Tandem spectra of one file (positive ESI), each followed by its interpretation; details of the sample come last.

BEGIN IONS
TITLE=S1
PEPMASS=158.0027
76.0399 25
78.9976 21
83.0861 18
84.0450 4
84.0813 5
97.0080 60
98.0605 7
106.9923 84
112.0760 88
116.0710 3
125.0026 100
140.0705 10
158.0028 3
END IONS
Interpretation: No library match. Formula: undetermined. Eluted at 93 s.

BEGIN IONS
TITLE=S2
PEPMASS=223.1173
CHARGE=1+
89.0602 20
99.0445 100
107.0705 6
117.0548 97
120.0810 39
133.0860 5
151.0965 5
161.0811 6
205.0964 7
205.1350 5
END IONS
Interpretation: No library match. Formula: undetermined. Fragments with one fitting formula: 161.0811 C7H13O4+, 151.0965 C6H15O4+, 133.0860 C6H13O3+, 120.0810 C8H10N+, 117.0548 C5H9O3+, 107.0705 C4H11O3+, 89.0602 C4H9O2+. Eluted at 121 s.

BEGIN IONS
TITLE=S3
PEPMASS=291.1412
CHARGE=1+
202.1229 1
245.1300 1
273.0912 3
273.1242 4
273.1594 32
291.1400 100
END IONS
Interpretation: Composition C11H24NaO7+; not identified further. This ion alone may not settle the call. Eluted at 123 s.

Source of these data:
Source given for the study: environmental samples
Mass spectrometer: Q Exactive
Depth (m): 12
Material: seawater dissolved organic matter
Method: C18 reverse phase, Q Exactive
Setting: nearshore
Extract: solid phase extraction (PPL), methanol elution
Project: DOM samples from Aruba 2019
